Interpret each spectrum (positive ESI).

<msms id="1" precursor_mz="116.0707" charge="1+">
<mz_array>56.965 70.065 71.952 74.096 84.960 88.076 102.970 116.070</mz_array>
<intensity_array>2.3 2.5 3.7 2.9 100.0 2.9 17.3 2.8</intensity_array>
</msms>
Ion formula C5H10NO2+; adduct and structure open. Some main peaks are unassigned, so the spectrum may be mixed. Eluted at 13.2 min.

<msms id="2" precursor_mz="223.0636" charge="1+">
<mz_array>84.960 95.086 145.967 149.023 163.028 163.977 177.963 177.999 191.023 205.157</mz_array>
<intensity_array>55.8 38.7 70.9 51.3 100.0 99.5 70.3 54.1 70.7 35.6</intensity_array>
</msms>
No formula scored well. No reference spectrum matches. Eluted at 13.2 min.

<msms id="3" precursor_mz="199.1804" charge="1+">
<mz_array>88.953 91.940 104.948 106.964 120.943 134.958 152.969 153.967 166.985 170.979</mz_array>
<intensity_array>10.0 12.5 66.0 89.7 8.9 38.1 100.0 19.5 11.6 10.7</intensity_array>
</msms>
Likely inorganic or metal-containing ion. Confidence 0.80. Eluted at 13.2 min.

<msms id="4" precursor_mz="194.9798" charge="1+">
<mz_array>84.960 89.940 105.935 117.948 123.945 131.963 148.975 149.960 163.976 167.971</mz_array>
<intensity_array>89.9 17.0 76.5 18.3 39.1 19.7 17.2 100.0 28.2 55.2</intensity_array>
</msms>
Likely inorganic or metal-containing ion. Confidence 0.65. Eluted at 13.2 min.

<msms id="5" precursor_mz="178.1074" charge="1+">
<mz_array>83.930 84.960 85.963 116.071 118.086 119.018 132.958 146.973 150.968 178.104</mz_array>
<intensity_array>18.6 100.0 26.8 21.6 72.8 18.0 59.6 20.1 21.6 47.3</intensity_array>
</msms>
Ion formula probably C7H16NO4+. Some main peaks are unassigned, so the spectrum may be mixed. Eluted at 13.2 min.

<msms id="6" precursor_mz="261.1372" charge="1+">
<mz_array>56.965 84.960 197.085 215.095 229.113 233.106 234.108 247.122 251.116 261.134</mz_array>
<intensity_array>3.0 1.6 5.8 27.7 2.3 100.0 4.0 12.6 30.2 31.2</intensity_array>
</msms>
Likely metal adduct ion. Confidence 0.74. Eluted at 13.2 min.

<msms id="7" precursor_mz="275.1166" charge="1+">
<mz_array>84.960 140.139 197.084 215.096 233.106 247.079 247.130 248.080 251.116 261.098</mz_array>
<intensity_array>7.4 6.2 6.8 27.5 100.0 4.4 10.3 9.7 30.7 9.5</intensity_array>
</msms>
Precursor loses C2H2O to 233.106, C2H4O2 to 215.096. No formula scored well. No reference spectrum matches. Eluted at 13.2 min.

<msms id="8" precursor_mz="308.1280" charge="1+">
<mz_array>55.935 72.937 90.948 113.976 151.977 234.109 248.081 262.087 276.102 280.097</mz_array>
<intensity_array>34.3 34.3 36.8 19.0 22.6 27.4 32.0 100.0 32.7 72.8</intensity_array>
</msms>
Likely iron adduct ion: FeC12H28O5+. Confidence 0.92. Eluted at 13.2 min.

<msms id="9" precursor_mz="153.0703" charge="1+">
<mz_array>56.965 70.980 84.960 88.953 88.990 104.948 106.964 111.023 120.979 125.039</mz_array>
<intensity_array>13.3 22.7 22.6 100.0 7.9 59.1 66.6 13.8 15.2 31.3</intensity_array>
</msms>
Precursor loses C2H4 to 125.039, C3H6 to 111.023. No formula scored well. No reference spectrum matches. Eluted at 13.2 min.

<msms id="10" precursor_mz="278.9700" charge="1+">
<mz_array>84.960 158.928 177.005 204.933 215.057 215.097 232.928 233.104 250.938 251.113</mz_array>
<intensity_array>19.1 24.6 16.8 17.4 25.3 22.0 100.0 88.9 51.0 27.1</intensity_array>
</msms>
Likely inorganic or metal-containing ion. A better scan would help confirm this. Confidence 0.78. Eluted at 13.2 min.

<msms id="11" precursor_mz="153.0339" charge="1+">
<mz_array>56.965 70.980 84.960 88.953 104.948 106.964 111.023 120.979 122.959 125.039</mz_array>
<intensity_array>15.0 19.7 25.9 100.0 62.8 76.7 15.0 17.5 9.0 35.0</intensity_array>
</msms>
Precursor loses CO to 125.039, C2H2O to 111.023. No formula scored well. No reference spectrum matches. Eluted at 13.2 min.

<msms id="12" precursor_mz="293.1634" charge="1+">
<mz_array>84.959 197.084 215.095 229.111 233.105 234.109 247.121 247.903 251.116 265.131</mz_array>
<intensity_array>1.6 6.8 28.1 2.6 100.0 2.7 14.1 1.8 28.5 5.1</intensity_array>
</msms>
Likely metal adduct ion. Confidence 0.66. Eluted at 13.2 min.

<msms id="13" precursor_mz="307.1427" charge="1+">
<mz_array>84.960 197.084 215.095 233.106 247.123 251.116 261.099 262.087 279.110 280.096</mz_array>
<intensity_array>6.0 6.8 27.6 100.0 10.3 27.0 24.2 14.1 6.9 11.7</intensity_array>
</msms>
Likely iron adduct ion: FeC10H27N4O3+. Confidence 0.74. Eluted at 13.2 min.

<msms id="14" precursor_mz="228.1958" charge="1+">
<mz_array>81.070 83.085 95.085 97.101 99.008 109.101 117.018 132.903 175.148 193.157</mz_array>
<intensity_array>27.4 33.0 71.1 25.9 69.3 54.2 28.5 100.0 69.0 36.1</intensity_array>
<label>"C6H9+" "C6H11+" "C7H11+" "C7H13+" "" "C8H13+" "" "" "C13H19+ (2 H2O + NH3 lost)" ""</label>
</msms>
Ion formula C13H26NO2+; adduct and structure open. Confidence 0.99. Eluted at 13.2 min.

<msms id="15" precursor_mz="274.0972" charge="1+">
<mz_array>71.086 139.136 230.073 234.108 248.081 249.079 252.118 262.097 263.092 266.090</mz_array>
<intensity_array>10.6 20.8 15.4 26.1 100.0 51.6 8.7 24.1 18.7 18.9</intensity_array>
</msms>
Likely iron adduct ion: FeC10H22N2O3+. Confidence 0.83. Eluted at 13.2 min.

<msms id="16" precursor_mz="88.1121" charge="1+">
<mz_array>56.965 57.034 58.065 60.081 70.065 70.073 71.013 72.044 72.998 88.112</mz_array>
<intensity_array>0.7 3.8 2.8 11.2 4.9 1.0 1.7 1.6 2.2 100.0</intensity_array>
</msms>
Ion C5H14N+, likely [M+H]+ of C5H13N; structure open. Eluted at 13.2 min.

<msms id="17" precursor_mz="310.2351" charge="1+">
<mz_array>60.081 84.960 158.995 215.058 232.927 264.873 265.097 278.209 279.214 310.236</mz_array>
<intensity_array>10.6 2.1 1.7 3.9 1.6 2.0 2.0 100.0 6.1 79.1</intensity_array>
<label>"C3H10N+" "" "" "" "" "" "" "C15H29NNaO2+ (CH4O lost)" "" "C16H33NNaO3+ precursor"</label>
</msms>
Ion C16H33NNaO3+, likely [M+Na]+ of C16H33NO3; structure open. Likely class: Carboxylic acids and derivatives. Another ion of the same compound would help confirm this. Confidence 0.85. Eluted at 13.2 min.

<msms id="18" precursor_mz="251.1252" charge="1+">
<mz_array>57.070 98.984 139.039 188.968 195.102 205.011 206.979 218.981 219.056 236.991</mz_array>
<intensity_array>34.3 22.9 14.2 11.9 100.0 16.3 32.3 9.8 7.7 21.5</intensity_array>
<label>"C4H9+" "" "C7H7O3+" "" "C11H15O3+ (CH5NaO lost)" "" "" "" "" ""</label>
</msms>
Ion formula probably C12H20NaO4+. Confidence 0.51. Eluted at 13.3 min.

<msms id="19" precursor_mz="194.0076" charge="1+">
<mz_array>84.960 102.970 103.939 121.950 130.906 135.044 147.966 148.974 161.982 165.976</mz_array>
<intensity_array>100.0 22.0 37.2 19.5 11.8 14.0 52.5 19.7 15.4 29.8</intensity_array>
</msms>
Likely inorganic or metal-containing ion. Confidence 0.80. Eluted at 13.3 min.

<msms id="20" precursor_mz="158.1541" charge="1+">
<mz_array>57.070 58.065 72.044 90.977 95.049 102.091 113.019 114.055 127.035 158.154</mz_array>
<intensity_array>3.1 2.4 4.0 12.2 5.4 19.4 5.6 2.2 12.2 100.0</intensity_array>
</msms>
Ion formula probably C9H20NO+. Eluted at 13.3 min.

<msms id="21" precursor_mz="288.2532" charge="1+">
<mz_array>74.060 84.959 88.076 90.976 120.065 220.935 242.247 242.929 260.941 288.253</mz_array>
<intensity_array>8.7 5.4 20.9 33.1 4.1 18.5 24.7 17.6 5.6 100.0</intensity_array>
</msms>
Ion C16H34NO3+, likely [M+H]+ of C16H33NO3; structure open. Eluted at 13.3 min.

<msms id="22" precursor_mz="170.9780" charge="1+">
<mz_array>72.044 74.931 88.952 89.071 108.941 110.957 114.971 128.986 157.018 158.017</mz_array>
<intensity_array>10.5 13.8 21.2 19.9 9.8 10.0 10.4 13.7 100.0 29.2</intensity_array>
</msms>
Precursor loses C2H4O2 to 110.957. No formula scored well. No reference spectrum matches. Eluted at 13.3 min.

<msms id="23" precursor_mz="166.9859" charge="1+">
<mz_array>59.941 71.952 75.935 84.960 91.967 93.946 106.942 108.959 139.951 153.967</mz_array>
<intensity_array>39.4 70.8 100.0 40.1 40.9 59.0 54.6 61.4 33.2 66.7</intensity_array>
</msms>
Likely inorganic or metal-containing ion. Confidence 0.80. Eluted at 13.3 min.

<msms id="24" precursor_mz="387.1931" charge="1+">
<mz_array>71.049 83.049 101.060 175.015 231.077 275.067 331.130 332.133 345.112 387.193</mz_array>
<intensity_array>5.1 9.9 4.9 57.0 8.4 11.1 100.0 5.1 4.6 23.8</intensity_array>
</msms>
Ion formula probably C21H27N2O5+. Eluted at 13.3 min.

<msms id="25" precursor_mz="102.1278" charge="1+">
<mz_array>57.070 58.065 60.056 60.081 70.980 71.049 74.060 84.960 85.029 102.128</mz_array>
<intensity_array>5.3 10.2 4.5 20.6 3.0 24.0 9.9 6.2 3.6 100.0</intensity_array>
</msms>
Ion formula C6H16N+; adduct and structure open. Eluted at 13.3 min.

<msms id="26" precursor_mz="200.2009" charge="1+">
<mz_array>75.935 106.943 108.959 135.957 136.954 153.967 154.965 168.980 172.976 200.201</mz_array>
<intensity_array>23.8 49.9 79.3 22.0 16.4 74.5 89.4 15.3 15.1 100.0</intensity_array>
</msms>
Ion formula C12H26NO+; adduct and structure open. Some main peaks are unassigned, so the spectrum may be mixed. Eluted at 13.3 min.

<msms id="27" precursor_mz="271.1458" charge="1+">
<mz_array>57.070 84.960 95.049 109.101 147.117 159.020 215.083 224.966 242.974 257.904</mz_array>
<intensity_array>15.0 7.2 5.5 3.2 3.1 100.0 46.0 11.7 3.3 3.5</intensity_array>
<label>"C4H9+" "" "" "" "" "C6H8O3P+" "C10H16O3P+ (C4H8 lost)" "" "" ""</label>
</msms>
Ion C14H24O3P+, likely [M+H]+ of C14H23O3P; structure open. Likely class: Benzene and substituted derivatives. Confidence 0.85. Eluted at 13.3 min.
Possible structures for C14H23O3P [M+H]+ (probability): (2,4-ditert-butylphenyl) dihydrogen phosphite, CC(C)(C)c1ccc(OP(O)O)c(C(C)(C)C)c1: 0.36; none of these: 0.64

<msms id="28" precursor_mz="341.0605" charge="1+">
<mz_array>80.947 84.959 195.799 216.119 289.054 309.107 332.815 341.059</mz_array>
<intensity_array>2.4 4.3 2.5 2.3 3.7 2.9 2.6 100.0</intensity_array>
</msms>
Ion formula C20H14NaO2S+; adduct and structure open. Another ion of the same compound would help confirm this. Eluted at 13.3 min.

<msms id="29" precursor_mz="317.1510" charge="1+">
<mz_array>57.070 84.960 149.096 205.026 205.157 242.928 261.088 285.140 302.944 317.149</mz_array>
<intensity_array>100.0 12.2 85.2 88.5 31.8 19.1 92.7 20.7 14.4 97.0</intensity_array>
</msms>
Precursor loses C4H8 to 261.088. No formula scored well. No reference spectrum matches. Eluted at 13.4 min.

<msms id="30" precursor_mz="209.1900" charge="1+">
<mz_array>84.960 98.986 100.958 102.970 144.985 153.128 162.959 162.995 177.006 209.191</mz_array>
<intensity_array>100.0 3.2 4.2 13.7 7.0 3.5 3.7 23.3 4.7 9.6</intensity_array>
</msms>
Ion formula C14H25O+; adduct and structure open. A better scan would help confirm this. Some main peaks are unassigned, so the spectrum may be mixed. Eluted at 13.4 min.

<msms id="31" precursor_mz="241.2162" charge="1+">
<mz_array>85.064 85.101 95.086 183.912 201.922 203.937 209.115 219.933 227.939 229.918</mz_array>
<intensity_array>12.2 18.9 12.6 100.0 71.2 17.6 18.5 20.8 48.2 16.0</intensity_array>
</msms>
Ion formula C15H29O2+; adduct and structure open. A better scan would help confirm this. Some main peaks are unassigned, so the spectrum may be mixed. Eluted at 13.4 min.

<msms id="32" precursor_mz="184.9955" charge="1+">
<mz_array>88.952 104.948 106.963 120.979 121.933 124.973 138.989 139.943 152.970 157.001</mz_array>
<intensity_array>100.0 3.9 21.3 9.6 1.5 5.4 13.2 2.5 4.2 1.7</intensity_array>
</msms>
Likely inorganic or metal-containing ion. Confidence 0.80. Eluted at 13.4 min.

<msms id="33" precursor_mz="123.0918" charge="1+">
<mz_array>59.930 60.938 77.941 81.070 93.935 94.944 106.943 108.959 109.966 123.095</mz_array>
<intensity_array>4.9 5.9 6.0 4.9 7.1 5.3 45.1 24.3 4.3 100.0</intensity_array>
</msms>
No formula scored well. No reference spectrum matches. Eluted at 13.4 min.

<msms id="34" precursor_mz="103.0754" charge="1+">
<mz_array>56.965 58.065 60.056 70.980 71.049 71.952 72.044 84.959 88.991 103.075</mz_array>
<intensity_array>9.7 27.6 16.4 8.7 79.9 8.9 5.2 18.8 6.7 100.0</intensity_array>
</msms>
Ion C5H11O2+, likely [M+H]+ of C5H10O2; structure open. Eluted at 13.4 min.

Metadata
Species: Mus musculus
MS platform: Q Exactive HF
Study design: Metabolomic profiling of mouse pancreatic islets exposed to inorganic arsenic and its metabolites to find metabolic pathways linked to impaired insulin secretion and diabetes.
Sample metadata: material: pancreatic islets
Title: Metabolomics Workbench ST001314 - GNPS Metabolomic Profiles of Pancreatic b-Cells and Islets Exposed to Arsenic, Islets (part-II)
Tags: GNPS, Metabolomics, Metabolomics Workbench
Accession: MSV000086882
